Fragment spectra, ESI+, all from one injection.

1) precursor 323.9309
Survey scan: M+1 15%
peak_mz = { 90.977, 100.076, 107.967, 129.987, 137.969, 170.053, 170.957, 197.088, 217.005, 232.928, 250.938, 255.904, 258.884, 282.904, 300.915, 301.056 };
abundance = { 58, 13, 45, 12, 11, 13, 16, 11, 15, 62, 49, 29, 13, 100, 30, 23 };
Likely inorganic or metal-containing ion. Retention 6.8 min. Energy setting: 25.

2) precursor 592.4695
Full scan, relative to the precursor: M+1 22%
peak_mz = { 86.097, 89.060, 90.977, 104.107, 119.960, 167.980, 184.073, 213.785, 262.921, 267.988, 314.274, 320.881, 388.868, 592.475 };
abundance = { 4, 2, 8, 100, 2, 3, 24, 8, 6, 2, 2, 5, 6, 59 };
By mass alone: 104.107 C5H14NO+. Often a marker: 104.107 (choline); isomers are possible. Ranked ion formulas (unconfirmed): C32H67NO6P+ 0.41. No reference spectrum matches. Retention 6.8 min. Energy setting: 25.

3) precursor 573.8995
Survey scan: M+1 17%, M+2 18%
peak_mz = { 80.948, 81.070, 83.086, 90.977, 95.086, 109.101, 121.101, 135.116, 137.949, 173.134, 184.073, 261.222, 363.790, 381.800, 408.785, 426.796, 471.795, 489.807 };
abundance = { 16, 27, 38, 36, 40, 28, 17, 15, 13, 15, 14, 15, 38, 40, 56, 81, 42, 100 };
Likely inorganic or metal-containing ion. Retention 6.8 min. Energy setting: 25.

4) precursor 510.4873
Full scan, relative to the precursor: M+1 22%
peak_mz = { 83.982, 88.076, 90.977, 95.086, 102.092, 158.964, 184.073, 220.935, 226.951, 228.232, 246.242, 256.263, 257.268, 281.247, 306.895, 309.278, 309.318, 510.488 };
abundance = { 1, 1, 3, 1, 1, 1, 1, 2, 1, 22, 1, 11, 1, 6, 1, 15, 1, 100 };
The ion is C32H64NO3+. This scan alone may not settle the call. Retention 6.8 min. Energy setting: 25.
Assigned peaks: 228.232: C14H30NO+; 256.263: C16H34NO+; 281.247: C18H33O2+; 309.278: C20H37O2+; 510.488: C32H64NO3+ precursor

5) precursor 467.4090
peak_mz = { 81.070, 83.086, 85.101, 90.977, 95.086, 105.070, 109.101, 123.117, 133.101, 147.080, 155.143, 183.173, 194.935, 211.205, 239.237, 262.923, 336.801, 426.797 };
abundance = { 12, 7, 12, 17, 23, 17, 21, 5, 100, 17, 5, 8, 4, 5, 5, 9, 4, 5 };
Ranked ion formulas (unconfirmed): C29H55O4+ 0.79. If right, neutral C29H54O4, [M+H]+. Under C29H55O4+: assigned ions: 239.237 C16H31O+, 211.205 C14H27O+, 155.143 C10H19O+, 147.080 C10H11O+, 133.101 C10H13+, 123.117 C9H15+, 109.101 C8H13+, 105.070 C8H9+, 95.086 C7H11+, 85.101 C6H13+, 83.086 C6H11+, 81.070 C6H9+. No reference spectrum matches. The spectrum may be mixed. Retention 6.8 min. Energy setting: 25.

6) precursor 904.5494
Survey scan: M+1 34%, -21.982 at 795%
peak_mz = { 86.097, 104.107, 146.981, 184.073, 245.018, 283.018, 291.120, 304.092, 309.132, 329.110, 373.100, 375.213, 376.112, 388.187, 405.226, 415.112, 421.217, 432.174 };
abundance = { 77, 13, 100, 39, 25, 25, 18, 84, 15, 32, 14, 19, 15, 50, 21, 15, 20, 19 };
By mass alone: 104.107 C5H14NO+, 86.097 C5H12N+. No confident formula. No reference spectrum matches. Retention 6.8 min. Energy setting: 25.

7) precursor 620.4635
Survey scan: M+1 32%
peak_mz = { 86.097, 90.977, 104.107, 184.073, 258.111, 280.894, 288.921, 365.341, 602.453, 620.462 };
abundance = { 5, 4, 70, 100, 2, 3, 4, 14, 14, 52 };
C33H67NO7P+; most likely C33H66NO7P as [M+H]+. No structure assigned. Retention 6.8 min. Energy setting: 25.
Assigned peaks: 86.097: C5H12N+; 104.107: C5H14NO+; 184.073: C5H15NO4P+; 365.341: C24H45O2+; 602.453: C33H65NO6P+ (H2O lost); 620.462: C33H67NO7P+ precursor

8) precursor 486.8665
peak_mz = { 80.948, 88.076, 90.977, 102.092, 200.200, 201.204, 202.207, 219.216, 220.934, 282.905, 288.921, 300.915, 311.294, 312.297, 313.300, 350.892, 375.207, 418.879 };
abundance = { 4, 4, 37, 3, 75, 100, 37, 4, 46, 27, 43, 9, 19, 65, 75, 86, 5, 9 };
Likely inorganic or metal-containing ion. This scan alone may not settle the call. The spectrum may be mixed. Retention 6.8 min. Energy setting: 25.

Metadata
Organism: Homo sapiens
Acquired on: ABI Sciex 6600 TripleTOF
Strain: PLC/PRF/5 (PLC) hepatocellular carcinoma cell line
Genotype: circLARP2 knockout
Material: Cultured cells
Run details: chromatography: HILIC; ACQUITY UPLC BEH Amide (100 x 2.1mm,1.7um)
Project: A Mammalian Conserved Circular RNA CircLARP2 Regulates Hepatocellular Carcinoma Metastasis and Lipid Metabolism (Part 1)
